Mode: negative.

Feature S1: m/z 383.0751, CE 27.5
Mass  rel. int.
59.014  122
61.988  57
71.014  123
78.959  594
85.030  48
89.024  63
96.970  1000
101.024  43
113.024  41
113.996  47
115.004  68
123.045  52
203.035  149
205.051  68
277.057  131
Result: Ion formula probably C13H20O11P-.
Fragment ions: m/z 59.014 C2H3O2-; m/z 71.014 C3H3O2-; m/z 78.959 O3P-; m/z 85.030 C4H5O2-; m/z 89.024 C3H5O3-; m/z 96.970 H2O4P-; m/z 101.024 C4H5O3-; m/z 113.024 C5H5O3-; m/z 115.004 C4H3O4-; m/z 123.045 C7H7O2-; m/z 203.035 C11H7O4-; m/z 205.051 C11H9O4-

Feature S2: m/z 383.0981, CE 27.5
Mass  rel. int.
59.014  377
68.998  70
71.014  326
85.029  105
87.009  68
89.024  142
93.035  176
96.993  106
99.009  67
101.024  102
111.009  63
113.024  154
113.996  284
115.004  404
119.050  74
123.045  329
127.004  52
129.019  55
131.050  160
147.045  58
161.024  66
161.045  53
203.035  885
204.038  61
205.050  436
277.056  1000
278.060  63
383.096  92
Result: Likely formula C17H20O10 ([M-H]-, ion C17H19O10-).
Fragment ions: m/z 59.014 C2H3O2-; m/z 68.998 C3HO2-; m/z 71.014 C3H3O2-; m/z 85.029 C4H5O2-; m/z 87.009 C3H3O3-; m/z 89.024 C3H5O3-; m/z 93.035 C6H5O-; m/z 96.993 C4HO3-; m/z 99.009 C4H3O3-; m/z 101.024 C4H5O3-; m/z 111.009 C5H3O3-; m/z 113.024 C5H5O3-; m/z 113.996 C4H2O4-•; m/z 115.004 C4H3O4-; m/z 119.050 C8H7O-; m/z 123.045 C7H7O2-; m/z 127.004 C5H3O4-; m/z 129.019 C5H5O4-; m/z 131.050 C9H7O-; m/z 147.045 C9H7O2-; m/z 161.024 C9H5O3-; m/z 161.045 C6H9O5-; m/z 203.035 C11H7O4-; m/z 205.050 C11H9O4-; m/z 383.096 precursor

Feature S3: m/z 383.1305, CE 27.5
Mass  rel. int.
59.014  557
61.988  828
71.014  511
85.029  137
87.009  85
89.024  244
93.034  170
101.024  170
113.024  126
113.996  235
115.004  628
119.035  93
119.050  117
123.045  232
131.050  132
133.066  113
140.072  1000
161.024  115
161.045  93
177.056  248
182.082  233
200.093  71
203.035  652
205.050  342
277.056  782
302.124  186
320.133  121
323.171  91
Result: Low-mass fragments fit 140.072 C7H10NO2-, 133.066 C9H9O-, 115.004 C4H3O4-, 113.024 C5H5O3-, 101.024 C4H5O3-, 93.034 C6H5O-, 89.024 C3H5O3-, 87.009 C3H3O3-, 85.029 C4H5O2-, 71.014 C3H3O2-, 59.014 C2H3O2-. Often a marker: 93.034 (phenolate), 89.024 (lactate); isomers are possible. Formula: undetermined. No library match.

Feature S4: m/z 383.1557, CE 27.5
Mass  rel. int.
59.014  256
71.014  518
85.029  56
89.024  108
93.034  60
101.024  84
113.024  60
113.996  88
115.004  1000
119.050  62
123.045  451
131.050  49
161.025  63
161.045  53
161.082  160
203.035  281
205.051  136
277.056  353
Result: Ion formula probably C15H27O11-.
Fragment ions: m/z 59.014 C2H3O2-; m/z 71.014 C3H3O2-; m/z 85.029 C4H5O2-; m/z 89.024 C3H5O3-; m/z 93.034 C6H5O-; m/z 101.024 C4H5O3-; m/z 113.024 C5H5O3-; m/z 115.004 C4H3O4-; m/z 119.050 C8H7O-; m/z 123.045 C7H7O2-; m/z 131.050 C9H7O-; m/z 161.025 C9H5O3-; m/z 161.082 C7H13O4-; m/z 203.035 C11H7O4-; m/z 205.051 C11H9O4-

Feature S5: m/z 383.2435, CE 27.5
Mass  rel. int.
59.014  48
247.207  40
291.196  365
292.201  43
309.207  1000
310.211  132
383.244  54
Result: The ion is C21H35O6-.

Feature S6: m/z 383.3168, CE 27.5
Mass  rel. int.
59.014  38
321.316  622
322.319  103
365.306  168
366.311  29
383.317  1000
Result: Likely formula C23H44O4 ([M-H]-, ion C23H43O4-).

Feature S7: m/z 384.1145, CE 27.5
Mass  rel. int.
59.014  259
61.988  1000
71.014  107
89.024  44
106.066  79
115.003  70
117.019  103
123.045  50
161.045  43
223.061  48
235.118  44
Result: Low-mass fragments fit 106.066 C7H8N-, 71.014 C3H3O2-, 59.014 C2H3O2-. Formula: undetermined. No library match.

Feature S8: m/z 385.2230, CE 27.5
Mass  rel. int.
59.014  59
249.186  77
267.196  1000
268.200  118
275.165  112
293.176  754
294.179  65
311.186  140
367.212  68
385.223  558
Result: The ion is C20H33O7-.

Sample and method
Source given for the study: Bletilla striata
Instrument: Q Exactive
Data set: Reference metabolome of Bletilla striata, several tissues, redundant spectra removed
